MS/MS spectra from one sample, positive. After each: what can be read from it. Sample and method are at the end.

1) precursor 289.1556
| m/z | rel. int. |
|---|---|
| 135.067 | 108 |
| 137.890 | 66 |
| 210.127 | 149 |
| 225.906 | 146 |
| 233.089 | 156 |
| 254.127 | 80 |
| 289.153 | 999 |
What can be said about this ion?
Tentative composition C16H21N2O3+. Possibly formed in the source. It comes off at 5.8 min.

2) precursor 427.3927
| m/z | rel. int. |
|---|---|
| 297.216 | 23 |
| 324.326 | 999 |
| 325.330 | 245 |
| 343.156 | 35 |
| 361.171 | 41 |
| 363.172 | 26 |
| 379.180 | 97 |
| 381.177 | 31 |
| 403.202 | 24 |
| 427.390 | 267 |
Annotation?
Tentative composition C25H51N2O3+. This scan alone may not settle the call. Estimated probability 0.70. It comes off at 6.4 min.
Candidates for C25H50N2O3 [M+H]+, with the chance of each: carboxymethyl-dimethyl-[3-(octadecanoylamino)propyl]azanium, CCCCCCCCCCCCCCCCCC(=O)NCCC[N+](C)(C)CC(=O)[O-], p=22%; CC(C)CCCCCCCCCCCCCCC(=O)NCCC[N+](C)(C)CC(=O)[O-], p=4%; other, p=74%

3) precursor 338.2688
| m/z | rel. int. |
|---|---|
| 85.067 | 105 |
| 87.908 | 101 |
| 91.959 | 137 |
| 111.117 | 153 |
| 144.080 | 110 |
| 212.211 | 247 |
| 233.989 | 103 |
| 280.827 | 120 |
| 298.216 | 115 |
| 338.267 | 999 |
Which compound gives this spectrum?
Composition C18H37NNaO3+; not identified further. This ion alone may not settle the call. It comes off at 6.0 min.

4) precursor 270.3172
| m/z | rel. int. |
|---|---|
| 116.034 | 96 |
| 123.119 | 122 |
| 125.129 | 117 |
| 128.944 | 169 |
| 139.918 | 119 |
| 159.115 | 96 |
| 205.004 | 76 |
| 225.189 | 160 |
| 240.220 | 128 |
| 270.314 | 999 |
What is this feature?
Tentative composition C18H40N+. It comes off at 5.9 min.

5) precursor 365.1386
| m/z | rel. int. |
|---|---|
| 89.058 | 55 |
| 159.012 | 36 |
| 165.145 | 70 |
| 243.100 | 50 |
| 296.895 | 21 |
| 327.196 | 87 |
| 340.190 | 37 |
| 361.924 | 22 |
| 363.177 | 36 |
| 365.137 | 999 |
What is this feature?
Composition C20H22NaO5+; not identified further. This ion alone may not settle the call. It comes off at 6.2 min.

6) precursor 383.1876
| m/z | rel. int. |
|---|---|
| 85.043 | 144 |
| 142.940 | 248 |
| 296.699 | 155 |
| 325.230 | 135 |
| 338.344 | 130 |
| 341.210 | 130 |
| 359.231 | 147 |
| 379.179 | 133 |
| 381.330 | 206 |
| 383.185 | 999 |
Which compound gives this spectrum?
Tentative composition C21H28NaO5+. This scan alone may not settle the call. Much of the strong signal is not assigned to this ion. It comes off at 6.6 min.

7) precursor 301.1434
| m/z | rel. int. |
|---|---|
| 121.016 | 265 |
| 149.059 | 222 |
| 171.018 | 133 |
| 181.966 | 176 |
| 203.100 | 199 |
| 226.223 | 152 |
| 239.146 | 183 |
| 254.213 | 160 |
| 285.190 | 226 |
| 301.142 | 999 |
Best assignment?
Tentative composition C16H22NaO4+. This scan alone may not settle the call. Much of the strong signal is not assigned to this ion. It comes off at 6.4 min.

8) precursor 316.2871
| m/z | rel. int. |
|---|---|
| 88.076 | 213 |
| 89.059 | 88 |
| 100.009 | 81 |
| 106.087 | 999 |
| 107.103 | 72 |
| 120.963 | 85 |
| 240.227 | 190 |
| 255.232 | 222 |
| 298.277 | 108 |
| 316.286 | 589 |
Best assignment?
Tentatively N,N-bis(2-hydroxyethyl)tetradecanamide, CCCCCCCCCCCCCC(=O)N(CCO)CCO or a related isomer (C18H37NO3, [M+H]+). This scan alone may not settle the call. Estimated probability 0.66. It comes off at 6.1 min.
Candidates for C18H37NO3 [M+H]+, with the chance of each: N,N-bis(2-hydroxyethyl)tetradecanamide, CCCCCCCCCCCCCC(=O)N(CCO)CCO, p=66%; other, p=34%

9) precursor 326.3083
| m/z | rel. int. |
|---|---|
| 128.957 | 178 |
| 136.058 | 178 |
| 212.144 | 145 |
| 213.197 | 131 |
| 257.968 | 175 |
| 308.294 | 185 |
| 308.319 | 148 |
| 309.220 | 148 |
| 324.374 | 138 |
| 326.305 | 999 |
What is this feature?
Composition C20H40NO2+; not identified further. It comes off at 7.0 min.

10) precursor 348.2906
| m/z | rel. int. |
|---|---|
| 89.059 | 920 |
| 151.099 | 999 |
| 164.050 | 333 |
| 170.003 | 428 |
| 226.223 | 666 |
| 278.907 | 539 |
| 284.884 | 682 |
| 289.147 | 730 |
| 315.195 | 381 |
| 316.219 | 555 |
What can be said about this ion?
Composition C20H39NNaO2+; not identified further. This ion alone may not settle the call. It comes off at 7.0 min.

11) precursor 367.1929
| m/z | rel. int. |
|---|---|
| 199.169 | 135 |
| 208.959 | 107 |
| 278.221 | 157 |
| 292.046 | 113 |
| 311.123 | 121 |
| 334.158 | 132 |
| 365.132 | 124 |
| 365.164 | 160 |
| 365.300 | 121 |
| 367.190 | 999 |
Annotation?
Tentative composition C21H28NaO4+. This ion alone may not settle the call. It comes off at 5.6 min.

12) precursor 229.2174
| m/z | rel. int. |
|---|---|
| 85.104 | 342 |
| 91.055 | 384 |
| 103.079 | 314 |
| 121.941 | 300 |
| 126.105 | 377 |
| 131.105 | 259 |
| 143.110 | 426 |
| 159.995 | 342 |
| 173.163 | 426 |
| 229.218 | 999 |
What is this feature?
Tentative composition C14H29O2+. Much of the strong signal is not assigned to this ion. It comes off at 7.1 min.

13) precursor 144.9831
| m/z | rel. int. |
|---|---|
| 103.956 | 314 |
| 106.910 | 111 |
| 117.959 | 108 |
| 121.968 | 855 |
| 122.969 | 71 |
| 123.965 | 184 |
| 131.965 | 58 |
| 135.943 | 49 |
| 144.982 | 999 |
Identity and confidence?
Reads as inorganic or metal-containing ion. Estimated probability 0.80. It comes off at 7.1 min.

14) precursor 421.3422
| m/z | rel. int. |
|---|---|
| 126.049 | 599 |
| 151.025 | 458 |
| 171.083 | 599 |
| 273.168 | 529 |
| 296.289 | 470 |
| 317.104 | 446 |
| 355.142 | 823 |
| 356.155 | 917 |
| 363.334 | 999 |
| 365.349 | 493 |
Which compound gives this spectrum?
Tentative composition C23H46N2NaO3+. This scan alone may not settle the call. Much of the strong signal is not assigned to this ion. It comes off at 5.9 min.

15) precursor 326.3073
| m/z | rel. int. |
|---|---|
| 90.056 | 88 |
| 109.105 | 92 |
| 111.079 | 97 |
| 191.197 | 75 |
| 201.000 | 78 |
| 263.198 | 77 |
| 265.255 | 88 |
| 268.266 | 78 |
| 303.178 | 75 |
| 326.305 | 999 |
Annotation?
Tentative composition C20H40NO2+. This scan alone may not settle the call. It comes off at 7.1 min.

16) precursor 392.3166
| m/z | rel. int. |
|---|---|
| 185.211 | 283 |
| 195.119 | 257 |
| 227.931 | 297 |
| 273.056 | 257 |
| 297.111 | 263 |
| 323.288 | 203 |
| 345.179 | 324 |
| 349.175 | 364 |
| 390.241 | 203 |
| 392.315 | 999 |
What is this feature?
Tentative composition C22H43NNaO3+. This ion alone may not settle the call. Much of the strong signal is not assigned to this ion. It comes off at 6.9 min.

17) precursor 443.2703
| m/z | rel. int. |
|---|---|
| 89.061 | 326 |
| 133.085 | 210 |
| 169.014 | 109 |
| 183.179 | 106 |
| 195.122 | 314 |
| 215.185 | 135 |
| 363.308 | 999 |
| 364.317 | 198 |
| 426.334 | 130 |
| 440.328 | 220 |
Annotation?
Fragment formulas: 363.308 C20H43O5+, 195.122 C8H19O5+. Tentatively CCCCCCCCCCCCOCCOCCOCCOCCOS(=O)(=O)O or a related isomer (C20H42O8S, [M+H]+). It comes off at 6.2 min.

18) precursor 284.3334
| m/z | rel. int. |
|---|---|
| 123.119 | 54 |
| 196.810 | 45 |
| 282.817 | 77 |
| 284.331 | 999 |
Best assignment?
Tentative composition C19H42N+. It comes off at 6.0 min.

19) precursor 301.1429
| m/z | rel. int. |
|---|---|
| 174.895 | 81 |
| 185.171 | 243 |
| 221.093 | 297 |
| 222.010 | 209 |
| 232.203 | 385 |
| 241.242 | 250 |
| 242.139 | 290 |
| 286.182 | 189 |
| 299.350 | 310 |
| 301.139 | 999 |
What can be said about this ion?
Tentative composition C16H22NaO4+. This scan alone may not settle the call. Much of the strong signal is not assigned to this ion. It comes off at 6.4 min.

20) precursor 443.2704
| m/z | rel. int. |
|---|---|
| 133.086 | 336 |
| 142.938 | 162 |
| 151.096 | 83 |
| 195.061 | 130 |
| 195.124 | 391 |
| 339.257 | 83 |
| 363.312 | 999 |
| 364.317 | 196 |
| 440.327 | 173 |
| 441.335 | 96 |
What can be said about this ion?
Fragments: 363.312 C20H43O5+, 195.124 C8H19O5+, 133.086 C6H13O3+. Tentative composition C20H43O8S+. Estimated probability 0.57. It comes off at 6.1 min.
Candidates for C20H42O8S [M+H]+, with the chance of each: CCCCCCCCCCCCOCCOCCOCCOCCOS(=O)(=O)O, p=38%; other, p=62%

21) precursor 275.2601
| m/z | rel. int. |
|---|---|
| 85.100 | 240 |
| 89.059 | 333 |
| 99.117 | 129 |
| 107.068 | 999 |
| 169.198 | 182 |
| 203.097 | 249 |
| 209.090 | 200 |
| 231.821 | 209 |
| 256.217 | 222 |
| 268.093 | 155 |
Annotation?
Ion C16H35O3+, likely [M+H]+ of C16H34O3; structure open. Much of the strong signal is not assigned to this ion. It comes off at 6.8 min.

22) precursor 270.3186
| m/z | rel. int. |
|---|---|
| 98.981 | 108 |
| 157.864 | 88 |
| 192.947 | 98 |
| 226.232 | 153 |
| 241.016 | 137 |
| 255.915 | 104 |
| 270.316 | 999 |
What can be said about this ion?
Tentative composition C18H40N+. It comes off at 6.0 min.

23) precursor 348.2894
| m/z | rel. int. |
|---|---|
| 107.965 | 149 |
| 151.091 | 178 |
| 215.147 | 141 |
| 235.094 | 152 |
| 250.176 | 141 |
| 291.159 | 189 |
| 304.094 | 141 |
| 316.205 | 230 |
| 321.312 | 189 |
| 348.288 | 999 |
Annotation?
Tentative composition C20H39NNaO2+. This ion alone may not settle the call. Much of the strong signal is not assigned to this ion. It comes off at 7.1 min.

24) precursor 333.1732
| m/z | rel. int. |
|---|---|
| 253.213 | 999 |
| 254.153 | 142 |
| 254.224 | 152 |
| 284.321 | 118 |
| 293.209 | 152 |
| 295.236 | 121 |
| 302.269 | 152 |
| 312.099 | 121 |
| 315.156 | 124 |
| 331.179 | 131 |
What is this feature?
Tentative composition C14H30NaO5S+. This scan alone may not settle the call. Much of the strong signal is not assigned to this ion. It comes off at 5.7 min.

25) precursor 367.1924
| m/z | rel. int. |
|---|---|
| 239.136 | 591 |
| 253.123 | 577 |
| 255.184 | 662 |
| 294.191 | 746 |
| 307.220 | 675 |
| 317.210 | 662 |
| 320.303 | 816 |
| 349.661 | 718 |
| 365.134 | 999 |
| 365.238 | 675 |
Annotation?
Tentative composition C21H28NaO4+. This ion alone may not settle the call. Much of the strong signal is not assigned to this ion. It comes off at 5.7 min.

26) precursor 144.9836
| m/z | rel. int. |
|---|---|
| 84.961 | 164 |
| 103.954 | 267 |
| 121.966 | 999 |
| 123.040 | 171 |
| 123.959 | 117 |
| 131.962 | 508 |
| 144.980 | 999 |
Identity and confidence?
Reads as inorganic or metal-containing ion. Estimated probability 0.80. It comes off at 7.2 min.

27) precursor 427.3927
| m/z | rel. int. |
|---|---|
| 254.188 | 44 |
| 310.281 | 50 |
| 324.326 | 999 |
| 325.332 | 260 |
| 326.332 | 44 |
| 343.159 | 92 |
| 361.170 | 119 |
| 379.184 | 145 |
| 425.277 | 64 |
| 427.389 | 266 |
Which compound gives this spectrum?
Ion C25H51N2O3+, likely [M+H]+ of C25H50N2O3; structure open. Estimated probability 0.71. It comes off at 6.5 min.
Candidates for C25H50N2O3 [M+H]+, with the chance of each: carboxymethyl-dimethyl-[3-(octadecanoylamino)propyl]azanium, CCCCCCCCCCCCCCCCCC(=O)NCCC[N+](C)(C)CC(=O)[O-], p=34%; CC(C)CCCCCCCCCCCCCCC(=O)NCCC[N+](C)(C)CC(=O)[O-], p=6%; other, p=60%

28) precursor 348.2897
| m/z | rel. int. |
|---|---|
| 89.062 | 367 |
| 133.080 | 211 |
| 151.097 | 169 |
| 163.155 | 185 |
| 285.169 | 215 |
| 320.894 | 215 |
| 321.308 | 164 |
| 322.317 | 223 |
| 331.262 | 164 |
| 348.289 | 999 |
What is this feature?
Tentative composition C20H39NNaO2+. This ion alone may not settle the call. Much of the strong signal is not assigned to this ion. It comes off at 7.0 min.

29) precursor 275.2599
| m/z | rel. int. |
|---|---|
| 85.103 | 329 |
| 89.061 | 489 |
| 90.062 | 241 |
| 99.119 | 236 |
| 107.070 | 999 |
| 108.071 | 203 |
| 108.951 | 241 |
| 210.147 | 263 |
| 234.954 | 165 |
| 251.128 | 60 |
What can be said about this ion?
Tentative composition C16H35O3+. This scan alone may not settle the call. It comes off at 6.8 min.

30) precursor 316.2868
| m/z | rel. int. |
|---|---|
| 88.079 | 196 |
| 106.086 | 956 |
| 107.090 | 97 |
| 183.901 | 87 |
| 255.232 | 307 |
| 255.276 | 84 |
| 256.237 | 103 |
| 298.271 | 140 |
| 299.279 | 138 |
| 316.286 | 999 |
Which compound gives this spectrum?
Main product ions: 255.232 C16H31O2+, 106.086 C4H12NO2+. [M+H]+ of C18H37NO3; probably N,N-bis(2-hydroxyethyl)tetradecanamide, CCCCCCCCCCCCCC(=O)N(CCO)CCO or a near isomer. Estimated probability 0.71. It comes off at 6.0 min.
Candidates for C18H37NO3 [M+H]+, with the chance of each: N,N-bis(2-hydroxyethyl)tetradecanamide, CCCCCCCCCCCCCC(=O)N(CCO)CCO, p=71%; other, p=29%

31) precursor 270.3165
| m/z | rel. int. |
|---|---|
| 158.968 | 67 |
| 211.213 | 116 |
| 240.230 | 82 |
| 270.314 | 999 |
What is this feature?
Tentative composition C18H40N+. This scan alone may not settle the call. It comes off at 5.6 min.

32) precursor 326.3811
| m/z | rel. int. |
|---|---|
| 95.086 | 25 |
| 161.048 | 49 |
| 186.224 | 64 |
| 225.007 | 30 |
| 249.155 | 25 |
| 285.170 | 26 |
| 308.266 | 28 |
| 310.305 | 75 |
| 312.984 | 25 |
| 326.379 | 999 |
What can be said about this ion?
Tentative composition C22H48N+. It comes off at 6.6 min.

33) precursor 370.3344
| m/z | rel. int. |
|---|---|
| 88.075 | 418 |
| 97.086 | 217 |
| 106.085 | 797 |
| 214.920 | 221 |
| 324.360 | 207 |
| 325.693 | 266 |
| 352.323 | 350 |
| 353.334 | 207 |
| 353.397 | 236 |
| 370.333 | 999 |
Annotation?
Fragments: 352.323 C22H42NO2+, 106.085 C4H12NO2+, 88.075 C4H10NO+. Composition C22H44NO3+; not identified further. It comes off at 6.9 min.

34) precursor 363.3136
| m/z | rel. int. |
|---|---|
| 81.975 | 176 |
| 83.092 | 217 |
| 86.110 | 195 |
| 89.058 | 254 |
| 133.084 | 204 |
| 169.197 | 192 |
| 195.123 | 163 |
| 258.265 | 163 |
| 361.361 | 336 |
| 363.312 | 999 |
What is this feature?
Tentative composition C20H43O5+. This scan alone may not settle the call. It comes off at 6.7 min.

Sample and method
Source: Homo sapiens
MS platform: maXis
Study design: Skin molecules were sampled by swabbing the hands of volunteers and their mobile phones to test whether traces of a person can be detected on objects. Runs cover several hand samples per volunteer plus one phone sample.
This injection: clinical group: healthy; extract: ethanol-water (1:1); material: hand skin swab; method: C18 reverse phase, ESI positive, maXis
Title: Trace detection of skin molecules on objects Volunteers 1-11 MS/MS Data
